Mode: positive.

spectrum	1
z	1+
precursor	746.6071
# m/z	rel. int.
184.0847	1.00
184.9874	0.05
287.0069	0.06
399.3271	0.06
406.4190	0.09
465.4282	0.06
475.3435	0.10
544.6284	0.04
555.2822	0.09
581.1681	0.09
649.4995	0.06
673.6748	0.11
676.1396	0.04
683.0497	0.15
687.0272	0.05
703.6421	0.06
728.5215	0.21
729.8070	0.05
Tentative composition C42H85NO7P+. A better scan would help confirm this. Elutes at 3988 s.

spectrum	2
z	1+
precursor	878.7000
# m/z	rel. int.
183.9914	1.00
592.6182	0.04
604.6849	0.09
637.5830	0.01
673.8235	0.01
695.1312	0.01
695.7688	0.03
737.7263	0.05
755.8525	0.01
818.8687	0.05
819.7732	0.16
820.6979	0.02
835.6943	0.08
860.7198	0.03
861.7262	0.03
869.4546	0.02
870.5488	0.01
Tentatively the lipid PC 44:3 (C52H98NO8P, [M+H-H2O]+). Elutes at 3964 s.
Annotated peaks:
m/z 835.6943 C51H96O6P+
m/z 183.9914 C7H5O4P+•

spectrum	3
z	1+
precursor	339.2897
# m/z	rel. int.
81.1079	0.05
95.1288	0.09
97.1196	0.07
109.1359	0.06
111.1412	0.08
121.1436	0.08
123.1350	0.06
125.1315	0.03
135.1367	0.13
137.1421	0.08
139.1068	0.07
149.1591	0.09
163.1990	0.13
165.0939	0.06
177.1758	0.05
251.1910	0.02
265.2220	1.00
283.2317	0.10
Composition C21H39O3+; not identified further. A better scan would help confirm this. Elutes at 3870 s.

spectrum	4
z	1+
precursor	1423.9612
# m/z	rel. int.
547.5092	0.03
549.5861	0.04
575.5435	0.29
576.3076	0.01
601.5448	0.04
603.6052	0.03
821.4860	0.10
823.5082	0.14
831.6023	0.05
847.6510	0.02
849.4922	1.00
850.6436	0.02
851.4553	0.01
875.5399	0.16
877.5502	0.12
Tentative composition C77H142NaO17P2+. A better scan would help confirm this. Much of the strong signal is not assigned to this ion. Elutes at 3887 s.

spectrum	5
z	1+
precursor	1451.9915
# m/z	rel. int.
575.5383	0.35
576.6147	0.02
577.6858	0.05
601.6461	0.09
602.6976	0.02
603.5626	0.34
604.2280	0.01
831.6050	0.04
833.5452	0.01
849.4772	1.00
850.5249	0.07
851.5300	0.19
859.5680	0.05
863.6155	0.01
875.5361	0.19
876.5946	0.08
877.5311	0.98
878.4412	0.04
Tentative composition C79H146NaO17P2+. A better scan would help confirm this. Much of the strong signal is not assigned to this ion. Elutes at 3956 s.

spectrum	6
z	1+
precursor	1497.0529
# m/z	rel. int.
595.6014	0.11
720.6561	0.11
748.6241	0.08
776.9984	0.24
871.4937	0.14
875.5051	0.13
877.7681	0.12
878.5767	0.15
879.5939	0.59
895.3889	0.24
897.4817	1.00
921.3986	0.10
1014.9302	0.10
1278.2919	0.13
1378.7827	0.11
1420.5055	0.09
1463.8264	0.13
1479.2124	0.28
Tentative composition C83H152NO17P2+. Much of the strong signal is not assigned to this ion. Elutes at 3921 s.

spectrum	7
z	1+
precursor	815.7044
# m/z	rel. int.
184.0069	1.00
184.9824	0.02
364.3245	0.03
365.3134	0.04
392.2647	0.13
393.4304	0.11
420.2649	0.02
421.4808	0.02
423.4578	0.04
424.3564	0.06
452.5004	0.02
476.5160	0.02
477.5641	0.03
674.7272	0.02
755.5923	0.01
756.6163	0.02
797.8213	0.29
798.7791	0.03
Tentative composition C47H96N2O6P+. A better scan would help confirm this. Elutes at 3993 s.

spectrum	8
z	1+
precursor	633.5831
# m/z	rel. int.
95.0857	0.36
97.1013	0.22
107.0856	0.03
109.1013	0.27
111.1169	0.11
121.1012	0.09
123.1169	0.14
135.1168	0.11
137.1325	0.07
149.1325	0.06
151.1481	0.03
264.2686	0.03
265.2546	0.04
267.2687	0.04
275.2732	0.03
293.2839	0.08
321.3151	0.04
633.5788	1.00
Tentative composition C41H77O4+. Elutes at 3860 s.
Annotated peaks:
m/z 633.5788 C41H77O4+ precursor
m/z 321.3151 C22H41O+
m/z 293.2839 C20H37O+
m/z 275.2732 C20H35+
m/z 267.2687 C18H35O+
m/z 151.1481 C11H19+
m/z 149.1325 C11H17+
m/z 137.1325 C10H17+
m/z 135.1168 C10H15+
m/z 123.1169 C9H15+
m/z 121.1012 C9H13+
m/z 111.1169 C8H15+
m/z 109.1013 C8H13+
m/z 107.0856 C8H11+
m/z 97.1013 C7H13+
m/z 95.0857 C7H11+

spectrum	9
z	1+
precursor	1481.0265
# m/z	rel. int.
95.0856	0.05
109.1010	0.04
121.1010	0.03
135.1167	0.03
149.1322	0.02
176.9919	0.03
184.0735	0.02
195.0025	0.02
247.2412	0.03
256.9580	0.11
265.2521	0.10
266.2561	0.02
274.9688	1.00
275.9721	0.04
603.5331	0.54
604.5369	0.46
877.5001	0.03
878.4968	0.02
Tentatively the lipid CL 72:4 (C81H150O17P2, [M+Na]+). What was isolated is the M+1 isotope of that ion. Elutes at 3996 s.

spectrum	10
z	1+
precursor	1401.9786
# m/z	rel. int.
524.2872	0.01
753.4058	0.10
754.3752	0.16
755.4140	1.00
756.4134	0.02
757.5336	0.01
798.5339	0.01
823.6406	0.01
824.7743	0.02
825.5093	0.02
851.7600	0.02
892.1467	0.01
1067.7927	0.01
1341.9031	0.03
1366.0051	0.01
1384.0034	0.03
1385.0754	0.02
Tentative composition C77H143O17P2+. Another ion of the same compound would help confirm this. Much of the strong signal is not assigned to this ion. Elutes at 3872 s.

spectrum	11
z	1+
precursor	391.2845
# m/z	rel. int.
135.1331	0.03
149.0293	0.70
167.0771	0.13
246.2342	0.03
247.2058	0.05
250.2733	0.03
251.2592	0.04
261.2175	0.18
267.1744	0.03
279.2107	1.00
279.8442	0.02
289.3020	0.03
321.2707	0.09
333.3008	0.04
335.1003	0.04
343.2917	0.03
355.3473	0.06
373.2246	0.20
Tentative composition C24H39O4+. Elutes at 3912 s.

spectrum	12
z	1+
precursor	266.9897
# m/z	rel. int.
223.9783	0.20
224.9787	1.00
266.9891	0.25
Reads as inorganic or metal-containing ion. Elutes at 3837 s.

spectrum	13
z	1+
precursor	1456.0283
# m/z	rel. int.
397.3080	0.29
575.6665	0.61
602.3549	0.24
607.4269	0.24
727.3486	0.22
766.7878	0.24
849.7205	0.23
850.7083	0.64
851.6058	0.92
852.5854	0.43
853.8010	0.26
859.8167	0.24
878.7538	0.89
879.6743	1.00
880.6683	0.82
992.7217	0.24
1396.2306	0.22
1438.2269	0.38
Tentative composition C81H149O17P2+. Another ion of the same compound would help confirm this. Much of the strong signal is not assigned to this ion. Elutes at 3961 s.

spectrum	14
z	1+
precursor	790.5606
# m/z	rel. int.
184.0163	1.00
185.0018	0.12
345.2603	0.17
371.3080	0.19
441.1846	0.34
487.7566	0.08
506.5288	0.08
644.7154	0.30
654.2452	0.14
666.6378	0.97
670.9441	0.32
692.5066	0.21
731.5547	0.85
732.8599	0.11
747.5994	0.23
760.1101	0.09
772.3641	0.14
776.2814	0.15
Tentative composition C42H81NO10P+. Elutes at 3809 s.

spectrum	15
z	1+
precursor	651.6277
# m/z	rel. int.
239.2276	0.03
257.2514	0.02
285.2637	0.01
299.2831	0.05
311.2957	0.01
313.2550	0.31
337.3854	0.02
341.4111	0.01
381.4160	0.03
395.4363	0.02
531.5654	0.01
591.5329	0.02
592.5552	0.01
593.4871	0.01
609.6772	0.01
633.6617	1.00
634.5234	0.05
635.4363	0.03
Composition C42H83O4+; not identified further. A better scan would help confirm this. Much of the strong signal is not assigned to this ion. Elutes at 4007 s.

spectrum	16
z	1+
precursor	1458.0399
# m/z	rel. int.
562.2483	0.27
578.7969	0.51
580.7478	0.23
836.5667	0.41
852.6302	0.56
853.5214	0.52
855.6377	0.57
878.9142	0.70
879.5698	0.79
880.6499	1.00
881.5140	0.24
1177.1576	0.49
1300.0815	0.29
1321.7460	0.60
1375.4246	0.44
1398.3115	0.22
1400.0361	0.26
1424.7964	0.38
Tentative composition C81H151O17P2+. Another ion of the same compound would help confirm this. Much of the strong signal is not assigned to this ion. Elutes at 4009 s.

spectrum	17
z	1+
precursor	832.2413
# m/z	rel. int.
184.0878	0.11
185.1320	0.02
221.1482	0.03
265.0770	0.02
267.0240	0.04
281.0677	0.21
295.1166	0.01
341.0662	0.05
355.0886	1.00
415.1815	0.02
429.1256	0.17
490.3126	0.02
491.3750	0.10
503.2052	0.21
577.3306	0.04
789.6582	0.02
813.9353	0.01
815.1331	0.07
Reads as siloxane background ion. A better scan would help confirm this. Elutes at 3852 s.

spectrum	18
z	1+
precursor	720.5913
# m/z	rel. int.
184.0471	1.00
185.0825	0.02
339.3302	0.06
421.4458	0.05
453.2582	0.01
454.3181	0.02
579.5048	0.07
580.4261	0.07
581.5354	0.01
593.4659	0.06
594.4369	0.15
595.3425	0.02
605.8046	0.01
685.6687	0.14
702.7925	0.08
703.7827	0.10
Tentative composition C40H83NO7P+. Much of the strong signal is not assigned to this ion. Elutes at 3876 s.

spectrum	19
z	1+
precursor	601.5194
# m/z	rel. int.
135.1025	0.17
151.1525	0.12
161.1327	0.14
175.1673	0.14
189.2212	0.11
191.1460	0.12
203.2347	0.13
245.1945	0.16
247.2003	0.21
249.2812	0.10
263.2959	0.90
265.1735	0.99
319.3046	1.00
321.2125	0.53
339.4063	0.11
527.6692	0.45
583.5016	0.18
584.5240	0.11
Tentative composition C39H69O4+. Elutes at 3923 s.

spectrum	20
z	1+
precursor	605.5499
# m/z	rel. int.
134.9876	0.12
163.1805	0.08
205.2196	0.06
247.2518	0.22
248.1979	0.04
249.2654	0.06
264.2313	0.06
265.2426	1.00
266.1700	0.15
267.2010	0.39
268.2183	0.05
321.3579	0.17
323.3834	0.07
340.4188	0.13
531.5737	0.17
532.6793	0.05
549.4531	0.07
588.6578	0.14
Composition C39H73O4+; not identified further. A better scan would help confirm this. Elutes at 3797 s.

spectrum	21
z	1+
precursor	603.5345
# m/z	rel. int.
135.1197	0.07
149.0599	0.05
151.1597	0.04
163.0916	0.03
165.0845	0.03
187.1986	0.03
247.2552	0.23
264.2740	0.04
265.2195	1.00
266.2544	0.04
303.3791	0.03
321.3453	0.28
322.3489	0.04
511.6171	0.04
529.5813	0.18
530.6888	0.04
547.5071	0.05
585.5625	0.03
Tentative composition C39H71O4+. Elutes at 3942 s.

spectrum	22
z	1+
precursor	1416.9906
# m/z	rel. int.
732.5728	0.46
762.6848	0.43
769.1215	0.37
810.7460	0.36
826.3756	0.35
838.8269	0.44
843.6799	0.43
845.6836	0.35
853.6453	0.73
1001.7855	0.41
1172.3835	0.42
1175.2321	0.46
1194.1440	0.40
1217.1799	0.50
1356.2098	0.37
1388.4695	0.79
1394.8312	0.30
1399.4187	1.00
Tentative composition C77H144NO17P2+. A better scan would help confirm this. Much of the strong signal is not assigned to this ion. Elutes at 3819 s.

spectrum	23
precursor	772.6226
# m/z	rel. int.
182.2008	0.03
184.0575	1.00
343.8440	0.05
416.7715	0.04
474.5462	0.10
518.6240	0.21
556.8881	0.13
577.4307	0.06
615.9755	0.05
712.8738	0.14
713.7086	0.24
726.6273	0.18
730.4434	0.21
Tentative composition C44H87NO7P+. Elutes at 3905 s.

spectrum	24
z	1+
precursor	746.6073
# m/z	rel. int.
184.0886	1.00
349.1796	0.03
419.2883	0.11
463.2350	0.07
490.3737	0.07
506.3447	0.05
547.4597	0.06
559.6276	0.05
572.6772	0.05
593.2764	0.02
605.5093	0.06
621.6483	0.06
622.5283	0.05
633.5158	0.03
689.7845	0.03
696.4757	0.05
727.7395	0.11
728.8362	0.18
Tentative composition C42H85NO7P+. A better scan would help confirm this. Elutes at 3927 s.

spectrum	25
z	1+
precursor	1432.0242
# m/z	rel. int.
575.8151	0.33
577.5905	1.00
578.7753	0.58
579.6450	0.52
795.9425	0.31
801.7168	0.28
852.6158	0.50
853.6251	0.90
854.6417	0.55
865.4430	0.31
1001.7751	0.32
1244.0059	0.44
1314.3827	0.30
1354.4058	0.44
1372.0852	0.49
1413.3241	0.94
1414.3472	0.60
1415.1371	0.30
Tentative composition C77H150NaO17P2+. Much of the strong signal is not assigned to this ion. Elutes at 4006 s.

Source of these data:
Species: Homo sapiens
Acquired on: LTQ Orbitrap Velos
Study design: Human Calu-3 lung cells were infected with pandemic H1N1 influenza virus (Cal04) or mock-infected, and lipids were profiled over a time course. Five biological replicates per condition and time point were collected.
Treatment: pandemic H1N1 influenza virus (Cal04)
Material: cultured lung cells, lipid extract
Time: 0 h
Method: lipidomics LC-MS/MS, positive mode, C18 column, LTQ Orbitrap Velos
Extract: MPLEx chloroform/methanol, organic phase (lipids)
Strain: Calu-3
Data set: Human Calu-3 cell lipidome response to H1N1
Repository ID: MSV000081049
